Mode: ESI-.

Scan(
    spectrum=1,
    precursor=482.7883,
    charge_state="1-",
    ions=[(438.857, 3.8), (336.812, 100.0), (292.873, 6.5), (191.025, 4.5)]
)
Reads as inorganic or metal-containing ion. Estimated probability 0.65. Elutes at 105.6 min. Energy setting: 35.

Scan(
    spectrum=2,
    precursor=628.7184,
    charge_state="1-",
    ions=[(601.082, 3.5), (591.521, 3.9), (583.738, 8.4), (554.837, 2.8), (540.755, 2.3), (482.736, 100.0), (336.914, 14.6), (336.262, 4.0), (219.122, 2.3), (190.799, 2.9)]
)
Reads as inorganic or metal-containing ion. Estimated probability 0.65. Elutes at 105.6 min. Energy setting: 35.

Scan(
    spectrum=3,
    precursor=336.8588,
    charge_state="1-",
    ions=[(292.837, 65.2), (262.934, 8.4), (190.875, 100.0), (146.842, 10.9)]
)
Reads as inorganic or metal-containing ion. This scan alone may not settle the call. Estimated probability 0.78. Elutes at 105.7 min. Energy setting: 35.

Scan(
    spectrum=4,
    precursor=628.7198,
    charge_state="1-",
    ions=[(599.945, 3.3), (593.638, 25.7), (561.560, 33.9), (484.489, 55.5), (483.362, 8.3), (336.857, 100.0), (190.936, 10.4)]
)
Reads as inorganic or metal-containing ion. Estimated probability 0.65. Elutes at 105.7 min. Energy setting: 35.

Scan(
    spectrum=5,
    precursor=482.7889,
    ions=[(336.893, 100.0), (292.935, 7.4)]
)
Reads as inorganic or metal-containing ion. Estimated probability 0.65. Elutes at 105.7 min. Energy setting: 35.

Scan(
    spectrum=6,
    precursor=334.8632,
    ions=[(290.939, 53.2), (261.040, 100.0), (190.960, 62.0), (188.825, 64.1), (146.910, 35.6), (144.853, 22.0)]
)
Reads as inorganic or metal-containing ion. Estimated probability 0.65. Elutes at 105.7 min. Energy setting: 35.

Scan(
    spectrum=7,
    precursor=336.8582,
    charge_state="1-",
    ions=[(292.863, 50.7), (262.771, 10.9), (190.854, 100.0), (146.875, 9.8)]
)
Reads as inorganic or metal-containing ion. Estimated probability 0.65. Elutes at 105.8 min. Energy setting: 35.

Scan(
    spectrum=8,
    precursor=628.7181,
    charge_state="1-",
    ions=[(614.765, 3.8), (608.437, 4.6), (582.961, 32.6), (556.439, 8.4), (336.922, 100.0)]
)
Reads as inorganic or metal-containing ion. Estimated probability 0.65. Elutes at 105.8 min. Energy setting: 35.

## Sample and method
Listed for the study as a whole: Petroselinum crispum, blank sample
Acquired on: LTQ-FT (Thermo Fisher Scientific)
Run details: tissue: shoot; cultivar: Paramount; organism: Petroselinum crispum; treatment: cultivation shelf grown
Dataset: LC-MS analysis of parsley
